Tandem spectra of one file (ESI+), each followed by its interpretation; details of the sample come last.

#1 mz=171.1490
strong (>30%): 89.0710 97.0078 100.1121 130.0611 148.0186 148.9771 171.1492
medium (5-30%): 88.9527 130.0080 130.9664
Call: C9H19N2O+; most likely C9H18N2O as [M+H]+. No structure assigned. Some main peaks are unassigned, so the spectrum may be mixed. It comes off at 9.2 min.

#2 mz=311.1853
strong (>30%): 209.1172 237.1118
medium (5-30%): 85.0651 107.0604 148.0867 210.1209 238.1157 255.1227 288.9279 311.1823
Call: C17H27O5+; most likely C17H26O5 as [M+H]+. No structure assigned. A better scan would help confirm this. It comes off at 9.3 min.
Annotated peaks: 85.0651 C5H9O+; 209.1172 C12H17O3+ (loss of C5H10O2); 237.1118 C13H17O4+ (loss of C4H10O); 255.1227 C13H19O5+ (loss of C4H8); 311.1823 C17H27O5+ precursor

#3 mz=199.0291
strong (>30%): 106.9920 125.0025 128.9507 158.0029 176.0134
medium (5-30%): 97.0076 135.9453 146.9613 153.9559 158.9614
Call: Reads as iron adduct ion (FeC7H13NO2+). A better scan would help confirm this. It comes off at 9.3 min.

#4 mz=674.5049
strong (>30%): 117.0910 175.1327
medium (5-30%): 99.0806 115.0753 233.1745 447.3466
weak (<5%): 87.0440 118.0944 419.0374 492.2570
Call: [M+NH4]+ of C33H68O12, probably PPG (11), CC(O)COC(C)COC(C)COC(C)COC(C)COC(C)COC(C)COC(C)COC(C)COC(C)COC(C)CO. It comes off at 9.4 min.
Ranked candidates for C33H68O12 [M+NH4]+: PPG (11), CC(O)COC(C)COC(C)COC(C)COC(C)COC(C)COC(C)COC(C)COC(C)COC(C)COC(C)CO (0.70); other (0.30)
Annotated peaks: 99.0806 C6H11O+; 115.0753 C6H11O2+; 117.0910 C6H13O2+; 175.1327 C9H19O3+; 233.1745 C12H25O4+

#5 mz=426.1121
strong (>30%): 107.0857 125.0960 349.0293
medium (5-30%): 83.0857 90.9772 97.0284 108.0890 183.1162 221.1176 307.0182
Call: By mass alone: 107.0857 C8H11+, 83.0857 C6H11+. It comes off at 9.4 min.

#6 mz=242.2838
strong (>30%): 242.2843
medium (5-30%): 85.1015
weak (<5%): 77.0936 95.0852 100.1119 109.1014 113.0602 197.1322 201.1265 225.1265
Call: Ion formula C16H36N+; adduct and structure open. It comes off at 9.4 min.

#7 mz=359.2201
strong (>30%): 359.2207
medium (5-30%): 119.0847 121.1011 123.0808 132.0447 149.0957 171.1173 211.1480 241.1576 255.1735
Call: Ion formula probably C22H31O4+. A better scan would help confirm this. It comes off at 9.5 min.
Annotated peaks: 119.0847 C9H11+; 121.1011 C9H13+; 123.0808 C8H11O+; 149.0957 C10H13O+; 171.1173 C13H15+ (loss of C9H16O4); 211.1480 C16H19+ (loss of C6H12O4); 241.1576 C17H21O+ (loss of C5H10O3); 255.1735 C18H23O+ (loss of C4H8O3); 359.2207 C22H31O4+ precursor

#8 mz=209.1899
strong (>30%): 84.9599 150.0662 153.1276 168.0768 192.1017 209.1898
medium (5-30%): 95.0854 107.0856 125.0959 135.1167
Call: Ion formula C14H25O+; adduct and structure open. Some main peaks are unassigned, so the spectrum may be mixed. It comes off at 9.5 min.

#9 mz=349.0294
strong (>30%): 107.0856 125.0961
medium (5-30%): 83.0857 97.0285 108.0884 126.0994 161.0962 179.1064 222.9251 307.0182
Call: By mass alone: 107.0856 C8H11+, 83.0857 C6H11+. Candidate ion formulas, none certain: C14H14BrN4O2+ (88% of fragment height). It comes off at 9.5 min.

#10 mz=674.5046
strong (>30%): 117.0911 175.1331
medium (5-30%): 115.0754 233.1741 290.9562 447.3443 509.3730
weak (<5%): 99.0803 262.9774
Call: [M+NH4]+ of C33H68O12, probably PPG (11), CC(O)COC(C)COC(C)COC(C)COC(C)COC(C)COC(C)COC(C)COC(C)COC(C)COC(C)CO. Class: Organooxygen compounds. It comes off at 9.6 min.
Ranked candidates for C33H68O12 [M+NH4]+: PPG (11), CC(O)COC(C)COC(C)COC(C)COC(C)COC(C)COC(C)COC(C)COC(C)COC(C)COC(C)CO (0.70); other (0.30)
Annotated peaks: 99.0803 C6H11O+; 115.0754 C6H11O2+; 117.0911 C6H13O2+; 175.1331 C9H19O3+; 233.1741 C12H25O4+

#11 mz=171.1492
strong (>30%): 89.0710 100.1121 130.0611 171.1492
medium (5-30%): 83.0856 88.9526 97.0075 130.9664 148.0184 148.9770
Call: C9H19N2O+; most likely C9H18N2O as [M+H]+. No structure assigned. It comes off at 9.6 min.

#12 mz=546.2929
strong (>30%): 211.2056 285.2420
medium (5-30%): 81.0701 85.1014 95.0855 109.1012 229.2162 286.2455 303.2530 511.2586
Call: A weak lead: SQMG 14:0, C23H44O11S, [M+NH4]+. It comes off at 9.7 min.
Annotated peaks: 81.0701 C6H9+; 85.1014 C6H13+; 95.0855 C7H11+; 109.1012 C8H13+; 211.2056 C14H27O+; 229.2162 C14H29O2+; 285.2420 C17H33O3+; 303.2530 C17H35O4+; 511.2586 C23H43O10S+ (loss of H2O + NH3)

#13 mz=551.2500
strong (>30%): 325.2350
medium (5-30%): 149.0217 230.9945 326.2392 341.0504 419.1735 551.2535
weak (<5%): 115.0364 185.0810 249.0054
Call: Probably SQMG 14:0, C23H44O11S, as [M+Na]+. It comes off at 9.7 min.
Annotated peaks: 185.0810 C9H13O4+; 325.2350 C17H34NaO4+; 341.0504 C9H18NaO10S+; 419.1735 C17H32NaO8S+ (loss of C6H12O3); 551.2535 C23H44NaO11S+ precursor

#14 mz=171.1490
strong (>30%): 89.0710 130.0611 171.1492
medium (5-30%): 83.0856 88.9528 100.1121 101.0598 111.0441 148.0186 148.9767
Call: C9H19N2O+; most likely C9H18N2O as [M+H]+. No structure assigned. It comes off at 9.8 min.

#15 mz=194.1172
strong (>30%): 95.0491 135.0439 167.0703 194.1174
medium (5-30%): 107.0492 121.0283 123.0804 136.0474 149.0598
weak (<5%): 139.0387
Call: Ion formula C11H16NO2+; adduct and structure open. It comes off at 9.8 min.
Annotated peaks: 95.0491 C6H7O+ (loss of C5H9NO); 107.0492 C7H7O+ (loss of C4H9NO); 121.0283 C7H5O2+ (loss of C4H11N); 123.0804 C8H11O+ (loss of C3H5NO); 135.0439 C8H7O2+ (loss of C3H9N); 149.0598 C9H9O2+ (loss of C2H7N); 194.1174 C11H16NO2+ precursor

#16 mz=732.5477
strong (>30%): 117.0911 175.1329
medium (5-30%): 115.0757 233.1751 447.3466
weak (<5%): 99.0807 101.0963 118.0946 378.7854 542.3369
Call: [M+NH4]+ of C36H74O13, probably PPG (12), CC(O)COC(C)COC(C)COC(C)COC(C)COC(C)COC(C)COC(C)COC(C)COC(C)COC(C)COC(C)CO. Class: Organooxygen compounds. It comes off at 9.9 min.
Ranked candidates for C36H74O13 [M+NH4]+: PPG (12), CC(O)COC(C)COC(C)COC(C)COC(C)COC(C)COC(C)COC(C)COC(C)COC(C)COC(C)COC(C)CO (0.88); other (0.12)
Annotated peaks: 99.0807 C6H11O+; 115.0757 C6H11O2+; 117.0911 C6H13O2+; 175.1329 C9H19O3+; 233.1751 C12H25O4+

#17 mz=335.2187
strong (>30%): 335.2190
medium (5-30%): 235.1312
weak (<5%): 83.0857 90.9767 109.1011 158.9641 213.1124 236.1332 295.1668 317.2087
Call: Ion formula probably C18H32NaO4+. It comes off at 9.9 min.
Annotated peaks: 83.0857 C6H11+; 109.1011 C8H13+; 213.1124 C11H17O4+ (loss of C7H15Na); 235.1312 C12H20NaO3+ (loss of C6H12O); 317.2087 C18H30NaO3+ (loss of H2O); 335.2190 C18H32NaO4+ precursor

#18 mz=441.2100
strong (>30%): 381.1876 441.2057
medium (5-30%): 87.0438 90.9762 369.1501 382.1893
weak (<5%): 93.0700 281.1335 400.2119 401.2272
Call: Precursor loses C2H4O2 to 381.1876. By mass alone: 93.0700 C7H9+, 87.0438 C4H7O2+. It comes off at 10.0 min.

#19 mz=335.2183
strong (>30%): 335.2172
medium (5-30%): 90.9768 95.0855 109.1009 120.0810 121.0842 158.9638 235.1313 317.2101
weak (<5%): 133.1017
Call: By mass alone: 133.1017 C10H13+, 120.0810 C8H10N+, 109.1009 C8H13+, 95.0855 C7H11+. It comes off at 10.0 min.

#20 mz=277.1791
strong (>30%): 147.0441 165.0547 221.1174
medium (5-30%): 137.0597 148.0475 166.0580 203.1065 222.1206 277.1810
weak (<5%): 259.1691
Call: Tentatively 3,5-Di-tert-butyl-4-hydroxycinnamic acid, (E)-, CC(C)(C)c1cc(C=CC(=O)O)cc(C(C)(C)C)c1O (C17H24O3, [M+H]+). It comes off at 10.0 min.
Ranked candidates for C17H24O3 [M+H]+: 3,5-Di-tert-butyl-4-hydroxycinnamic acid, (E)-, CC(C)(C)c1cc(C=CC(=O)O)cc(C(C)(C)C)c1O (0.70); 6,8-ditert-butyl-2-hydroxy-2,3-dihydrochromen-4-one, CC(C)(C)c1cc2c(c(C(C)(C)C)c1)OC(O)CC2=O (0.04); other (0.26)
Annotated peaks: 137.0597 C8H9O2+ (loss of C9H16O); 147.0441 C9H7O2+ (loss of C8H18O); 165.0547 C9H9O3+ (loss of C8H16); 203.1065 C13H15O2+ (loss of C4H10O); 221.1174 C13H17O3+ (loss of C4H8); 259.1691 C17H23O2+ (loss of H2O); 277.1810 C17H25O3+ precursor

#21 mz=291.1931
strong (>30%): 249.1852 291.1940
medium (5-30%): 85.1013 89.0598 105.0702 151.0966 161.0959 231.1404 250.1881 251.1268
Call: Ion formula probably C18H27O3+. A better scan would help confirm this. It comes off at 10.1 min.
Annotated peaks: 85.1013 C6H13+; 105.0702 C8H9+ (loss of C10H18O3); 161.0959 C11H13O+ (loss of C7H14O2); 249.1852 C16H25O2+ (loss of C2H2O); 291.1940 C18H27O3+ precursor

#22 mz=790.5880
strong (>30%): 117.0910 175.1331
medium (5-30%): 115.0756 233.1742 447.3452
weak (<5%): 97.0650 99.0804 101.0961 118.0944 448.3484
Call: [M+NH4]+ of C39H80O14, probably CC(O)COC(C)COC(C)COC(C)COC(C)COC(C)COC(C)COC(C)COC(C)COC(C)COC(C)COC(C)COC(C)CO. Class: Organooxygen compounds. It comes off at 10.1 min.
Ranked candidates for C39H80O14 [M+NH4]+: CC(O)COC(C)COC(C)COC(C)COC(C)COC(C)COC(C)COC(C)COC(C)COC(C)COC(C)COC(C)COC(C)CO (0.76); other (0.24)
Annotated peaks: 115.0756 C6H11O2+; 117.0910 C6H13O2+; 175.1331 C9H19O3+; 233.1742 C12H25O4+

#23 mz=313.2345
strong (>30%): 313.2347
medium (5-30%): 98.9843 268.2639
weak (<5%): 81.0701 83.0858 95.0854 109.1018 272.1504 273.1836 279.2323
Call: Ion formula C16H34NaO4+; adduct and structure open. This ion alone may not settle the call. It comes off at 10.2 min.

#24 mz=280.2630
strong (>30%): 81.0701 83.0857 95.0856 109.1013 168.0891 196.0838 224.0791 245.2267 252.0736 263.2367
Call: Ion formula probably C18H34NO+. It comes off at 10.2 min.
Annotated peaks: 81.0701 C6H9+ (loss of C12H25NO); 83.0857 C6H11+ (loss of C12H23NO); 95.0856 C7H11+ (loss of C11H23NO); 109.1013 C8H13+ (loss of C10H21NO); 245.2267 C18H29+ (loss of H2O + NH3); 263.2367 C18H31O+ (loss of NH3)

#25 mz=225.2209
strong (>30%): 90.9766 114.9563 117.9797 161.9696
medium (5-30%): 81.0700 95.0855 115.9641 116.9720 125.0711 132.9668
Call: C15H29O+; most likely C15H28O as [M+H]+. No structure assigned. Some main peaks are unassigned, so the spectrum may be mixed. It comes off at 10.3 min.

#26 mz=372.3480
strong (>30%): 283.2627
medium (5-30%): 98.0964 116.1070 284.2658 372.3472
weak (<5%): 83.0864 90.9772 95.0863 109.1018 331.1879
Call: [M]+ of C22H46NO3; probably 2-hexadecanoyloxyethyl-(2-hydroxyethyl)-dimethylazanium, CCCCCCCCCCCCCCCC(=O)OCC[N+](C)(C)CCO or a near isomer. It comes off at 10.3 min.
Ranked candidates for C22H46NO3 [M]+: 2-hexadecanoyloxyethyl-(2-hydroxyethyl)-dimethylazanium, CCCCCCCCCCCCCCCC(=O)OCC[N+](C)(C)CCO (0.81); other (0.19)
Annotated peaks: 98.0964 C6H12N+; 116.1070 C6H14NO+; 283.2627 C18H35O2+ (loss of C4H11NO); 372.3472 C22H46NO3+ precursor

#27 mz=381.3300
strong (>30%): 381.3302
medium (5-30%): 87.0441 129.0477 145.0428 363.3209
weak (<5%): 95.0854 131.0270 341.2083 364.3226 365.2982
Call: Precursor loses H2O to 363.3209. By mass alone: 95.0854 C7H11+, 87.0441 C4H7O2+. It comes off at 10.3 min.

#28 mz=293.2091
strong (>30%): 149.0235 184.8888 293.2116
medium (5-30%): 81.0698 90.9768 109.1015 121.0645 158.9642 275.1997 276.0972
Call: Ion formula probably C18H29O3+. It comes off at 10.3 min.

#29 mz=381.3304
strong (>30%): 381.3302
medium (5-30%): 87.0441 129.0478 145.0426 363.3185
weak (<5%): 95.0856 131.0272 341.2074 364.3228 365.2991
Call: Precursor loses H2O to 363.3185. By mass alone: 95.0856 C7H11+, 87.0441 C4H7O2+. It comes off at 10.4 min.

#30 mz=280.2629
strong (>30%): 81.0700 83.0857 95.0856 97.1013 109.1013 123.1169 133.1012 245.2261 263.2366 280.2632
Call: Probably FA 18:2 amide, C18H33NO, as [M+H]+. It comes off at 10.5 min.
Annotated peaks: 81.0700 C6H9+ (loss of C12H25NO); 83.0857 C6H11+ (loss of C12H23NO); 95.0856 C7H11+ (loss of C11H23NO); 97.1013 C7H13+ (loss of C11H21NO); 109.1013 C8H13+ (loss of C10H21NO); 123.1169 C9H15+ (loss of C9H19NO); 133.1012 C10H13+ (loss of C8H21NO); 245.2261 C18H29+ (loss of H2O + NH3); 263.2366 C18H31O+ (loss of NH3); 280.2632 C18H34NO+ precursor

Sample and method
Source given for the study: environmental samples
Mass spectrometer: Q Exactive
Preparation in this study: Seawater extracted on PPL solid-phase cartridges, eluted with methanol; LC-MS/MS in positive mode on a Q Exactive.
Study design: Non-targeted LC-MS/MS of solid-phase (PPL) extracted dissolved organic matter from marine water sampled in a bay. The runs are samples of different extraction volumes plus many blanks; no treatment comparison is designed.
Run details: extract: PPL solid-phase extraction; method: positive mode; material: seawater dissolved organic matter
Project: Marine DOM Hawaii K-Bay Survey
Repository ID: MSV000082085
